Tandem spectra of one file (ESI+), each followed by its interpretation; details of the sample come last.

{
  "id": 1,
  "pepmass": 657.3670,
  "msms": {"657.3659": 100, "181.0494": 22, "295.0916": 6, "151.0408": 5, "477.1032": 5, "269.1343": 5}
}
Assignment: Likely HO-PEG14-OH, OCCOCCOCCOCCOCCOCCOCCOCCOCCOCCOCCOCCOCCOCCO (C28H58O15, [M+Na]+). This ion alone may not settle the call. Observed at 244 s.
Assigned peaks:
  657.3659 C28H58NaO15+ precursor
  181.0494 C9H9O4+

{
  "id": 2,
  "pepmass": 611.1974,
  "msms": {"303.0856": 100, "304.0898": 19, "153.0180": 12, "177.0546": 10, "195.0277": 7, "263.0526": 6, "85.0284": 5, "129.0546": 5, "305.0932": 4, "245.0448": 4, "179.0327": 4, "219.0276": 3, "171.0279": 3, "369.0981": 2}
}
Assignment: Tentatively Hesperidin, COc1ccc(C2CC(=O)c3c(O)cc(OC4OC(COC5OC(C)C(O)C(O)C5O)C(O)C(O)C4O)cc3O2)cc1O or a related isomer (C28H34O15, [M+H]+). Observed at 249 s.
Assigned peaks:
  303.0856 C16H15O6+
  195.0277 C9H7O5+
  177.0546 C10H9O3+
  153.0180 C7H5O4+
  129.0546 C6H9O3+
  85.0284 C4H5O2+
Ranked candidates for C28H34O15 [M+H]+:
  Hesperidin, COc1ccc(C2CC(=O)c3c(O)cc(OC4OC(COC5OC(C)C(O)C(O)C5O)C(O)C(O)C4O)cc3O2)cc1O (0.52)
  Neohesperidin, COc1ccc(C2CC(=O)c3c(O)cc(OC4OC(CO)C(O)C(O)C4OC4OC(C)C(O)C(O)C4O)cc3O2)cc1O (0.15)
  something else (0.33)

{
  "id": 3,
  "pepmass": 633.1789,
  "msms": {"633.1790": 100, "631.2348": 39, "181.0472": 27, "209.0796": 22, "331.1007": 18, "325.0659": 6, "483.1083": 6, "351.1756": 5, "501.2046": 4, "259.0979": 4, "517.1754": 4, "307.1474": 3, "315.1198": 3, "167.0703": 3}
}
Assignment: Composition C28H34NaO15+; not identified further. Observed at 250 s.
Assigned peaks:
  633.1790 C28H34NaO15+ precursor
  483.1083 C19H24NaO13+
  351.1756 C17H28NaO6+
  315.1198 C16H20NaO5+
  307.1474 C24H19+
  209.0796 C11H13O4+
  181.0472 C7H10NaO4+
  167.0703 C9H11O3+

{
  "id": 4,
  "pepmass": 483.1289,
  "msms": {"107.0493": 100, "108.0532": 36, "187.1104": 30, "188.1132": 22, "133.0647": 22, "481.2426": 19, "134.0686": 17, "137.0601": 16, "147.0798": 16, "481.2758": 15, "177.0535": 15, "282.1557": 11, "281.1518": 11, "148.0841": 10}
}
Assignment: By mass alone: 137.0601 C8H9O2+, 107.0493 C7H7O+. No formula scored well. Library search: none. Observed at 250 s.

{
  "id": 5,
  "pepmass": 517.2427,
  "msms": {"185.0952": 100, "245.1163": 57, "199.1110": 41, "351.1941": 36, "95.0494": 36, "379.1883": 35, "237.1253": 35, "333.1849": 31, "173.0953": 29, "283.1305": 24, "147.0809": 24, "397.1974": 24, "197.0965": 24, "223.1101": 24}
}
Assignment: Ion C28H37O9+, likely [M+H]+ of C28H36O9; structure open. Observed at 324 s.
Assigned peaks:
  379.1883 C24H27O4+
  351.1941 C23H27O3+
  333.1849 C23H25O2+
  245.1163 C15H17O3+
  223.1101 C16H15O+
  199.1110 C14H15O+
  197.0965 C14H13O+
  185.0952 C13H13O+
  173.0953 C12H13O+
  147.0809 C10H11O+
  95.0494 C6H7O+

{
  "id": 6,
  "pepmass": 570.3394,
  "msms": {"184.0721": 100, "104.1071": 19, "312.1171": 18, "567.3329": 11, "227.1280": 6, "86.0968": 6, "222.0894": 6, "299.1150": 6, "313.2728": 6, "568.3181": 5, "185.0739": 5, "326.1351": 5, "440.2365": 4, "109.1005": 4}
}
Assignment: By mass alone: 104.1071 C5H14NO+, 86.0968 C5H12N+. Commonly read as 104.1071 (choline), though other structures fit. Ranked ion formulas (unconfirmed): C31H49NNaO7+, score 0.11. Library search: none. Observed at 403 s.

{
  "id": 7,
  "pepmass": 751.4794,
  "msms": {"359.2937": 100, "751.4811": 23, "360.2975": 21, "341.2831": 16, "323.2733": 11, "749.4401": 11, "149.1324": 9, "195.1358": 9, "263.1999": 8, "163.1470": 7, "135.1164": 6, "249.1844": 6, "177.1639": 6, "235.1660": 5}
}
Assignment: By mass alone: 163.1470 C12H19+, 149.1324 C11H17+, 135.1164 C10H15+. No formula scored well. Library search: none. Observed at 449 s.

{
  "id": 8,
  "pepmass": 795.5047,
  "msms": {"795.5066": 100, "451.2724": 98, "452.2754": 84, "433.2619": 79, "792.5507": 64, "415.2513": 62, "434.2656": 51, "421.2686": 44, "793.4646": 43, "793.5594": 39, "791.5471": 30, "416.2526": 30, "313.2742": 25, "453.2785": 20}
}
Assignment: No formula scored well. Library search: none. Observed at 449 s.

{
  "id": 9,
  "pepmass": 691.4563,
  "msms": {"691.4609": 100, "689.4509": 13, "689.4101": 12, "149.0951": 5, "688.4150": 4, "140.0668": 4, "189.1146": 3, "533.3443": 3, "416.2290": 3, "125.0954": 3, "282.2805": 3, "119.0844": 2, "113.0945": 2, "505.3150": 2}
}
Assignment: Best ion formula, uncertain: C34H68NaO12+. This ion alone may not settle the call. Observed at 492 s.

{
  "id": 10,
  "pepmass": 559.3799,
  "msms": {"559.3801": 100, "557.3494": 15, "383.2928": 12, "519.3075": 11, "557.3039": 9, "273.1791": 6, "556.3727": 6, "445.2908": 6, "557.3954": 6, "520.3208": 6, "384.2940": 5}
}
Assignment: Composition C28H56NaO9+; not identified further. This ion alone may not settle the call. Observed at 497 s.

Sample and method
Sample origin: Homo sapiens
Instrument: maXis
Preparation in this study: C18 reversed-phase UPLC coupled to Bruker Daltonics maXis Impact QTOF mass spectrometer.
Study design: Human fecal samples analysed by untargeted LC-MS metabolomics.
Material: feces
Method: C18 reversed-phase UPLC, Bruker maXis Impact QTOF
Project: ONR - Human- QTOF
